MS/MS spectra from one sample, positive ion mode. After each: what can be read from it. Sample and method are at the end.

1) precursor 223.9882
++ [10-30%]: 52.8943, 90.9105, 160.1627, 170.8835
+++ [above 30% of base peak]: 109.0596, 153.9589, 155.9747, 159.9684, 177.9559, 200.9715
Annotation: Likely inorganic or metal-containing ion. It comes off at 8.6 min.

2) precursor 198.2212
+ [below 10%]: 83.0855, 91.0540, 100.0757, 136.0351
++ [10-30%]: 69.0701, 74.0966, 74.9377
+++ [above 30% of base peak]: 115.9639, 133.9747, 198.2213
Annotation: Ion C13H28N+, likely [M+H]+ of C13H27N; structure open. It comes off at 8.6 min.

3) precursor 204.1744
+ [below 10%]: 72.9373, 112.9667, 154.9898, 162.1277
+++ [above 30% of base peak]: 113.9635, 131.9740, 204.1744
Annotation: Ion formula probably C14H22N+. The call may need more than this one scan. Much of the strong signal is not assigned to this ion. It comes off at 8.7 min.

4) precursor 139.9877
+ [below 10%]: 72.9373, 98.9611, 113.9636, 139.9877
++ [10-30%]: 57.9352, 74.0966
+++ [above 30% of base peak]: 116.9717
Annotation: Likely inorganic or metal-containing ion. It comes off at 8.7 min.

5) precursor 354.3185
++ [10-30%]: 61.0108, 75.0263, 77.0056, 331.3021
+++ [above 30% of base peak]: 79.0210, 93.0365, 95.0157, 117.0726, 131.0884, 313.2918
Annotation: Formula: undetermined. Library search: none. It comes off at 8.7 min.

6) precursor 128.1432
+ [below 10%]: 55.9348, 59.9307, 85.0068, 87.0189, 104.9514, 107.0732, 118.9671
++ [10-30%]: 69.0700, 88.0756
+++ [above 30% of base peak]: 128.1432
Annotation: Composition C8H18N+; not identified further. It comes off at 8.7 min.

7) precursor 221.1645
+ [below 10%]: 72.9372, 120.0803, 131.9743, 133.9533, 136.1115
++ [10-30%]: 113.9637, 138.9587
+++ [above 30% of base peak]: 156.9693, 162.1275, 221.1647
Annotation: Likely inorganic or metal-containing ion. It comes off at 8.7 min.

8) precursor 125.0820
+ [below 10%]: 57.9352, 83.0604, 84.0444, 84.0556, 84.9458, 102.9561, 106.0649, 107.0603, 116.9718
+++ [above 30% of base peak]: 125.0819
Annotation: Ion formula probably C5H9N4+. It comes off at 8.7 min.

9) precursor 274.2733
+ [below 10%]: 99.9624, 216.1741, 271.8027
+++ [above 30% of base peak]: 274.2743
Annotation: Ion formula probably C16H36NO2+. It comes off at 8.7 min.

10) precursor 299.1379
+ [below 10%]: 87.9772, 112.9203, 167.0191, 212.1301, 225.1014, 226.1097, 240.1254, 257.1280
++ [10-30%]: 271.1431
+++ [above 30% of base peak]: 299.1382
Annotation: Ion formula probably C17H19N2O3+. This scan alone may not settle the call. It comes off at 8.8 min.
Peak formulas, by exact mass: 299.1382 C17H19N2O3+ precursor; 271.1431 C16H19N2O2+ (loss of CO); 257.1280 C15H17N2O2+ (loss of C2H2O); 240.1254 C15H16N2O+•; 226.1097 C14H14N2O+•; 225.1014 C14H13N2O+ (loss of C3H6O2); 212.1301 C14H16N2+•

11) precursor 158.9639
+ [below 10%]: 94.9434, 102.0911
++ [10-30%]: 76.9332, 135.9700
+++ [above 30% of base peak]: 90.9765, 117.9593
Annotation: Likely inorganic or metal-containing ion. It comes off at 8.8 min.

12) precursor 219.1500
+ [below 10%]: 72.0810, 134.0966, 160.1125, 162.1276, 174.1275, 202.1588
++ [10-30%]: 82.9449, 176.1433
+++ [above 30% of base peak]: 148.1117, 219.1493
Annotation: Ion C13H19N2O+, likely [M+H]+ of C13H18N2O; structure open. It comes off at 8.8 min.
Peak formulas, by exact mass: 219.1493 C13H19N2O+ precursor; 176.1433 C12H18N+ (loss of HNCO); 174.1275 C12H16N+ (loss of CH3NO); 162.1276 C11H16N+ (loss of C2H3NO); 160.1125 C11H14N+ (loss of C2H5NO); 148.1117 C10H14N+ (loss of C3H5NO); 134.0966 C9H12N+ (loss of C4H7NO); 72.0810 C4H10N+

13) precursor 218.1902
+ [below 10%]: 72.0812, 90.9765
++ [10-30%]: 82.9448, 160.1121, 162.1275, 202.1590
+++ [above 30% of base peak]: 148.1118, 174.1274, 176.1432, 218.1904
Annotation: Likely inorganic or metal-containing ion. This scan alone may not settle the call. It comes off at 8.8 min.

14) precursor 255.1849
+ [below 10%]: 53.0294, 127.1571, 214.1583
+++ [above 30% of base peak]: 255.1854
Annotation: Ion formula probably C17H23N2+. It comes off at 8.9 min.

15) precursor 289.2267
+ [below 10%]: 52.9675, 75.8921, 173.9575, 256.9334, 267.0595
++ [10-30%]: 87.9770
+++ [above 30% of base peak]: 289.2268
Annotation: Ion formula probably C18H29N2O+. This scan alone may not settle the call. It comes off at 8.9 min.

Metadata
Organism or sample type: Rattus
Mass spectrometer: Q Exactive
Preparation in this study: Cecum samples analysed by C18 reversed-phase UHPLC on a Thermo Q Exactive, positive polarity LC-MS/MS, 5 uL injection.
Material: cecum
Method: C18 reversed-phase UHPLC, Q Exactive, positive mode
Project: SEED - Rat Cecum
Keywords: SEED, CMI, rat, cecum
Accession: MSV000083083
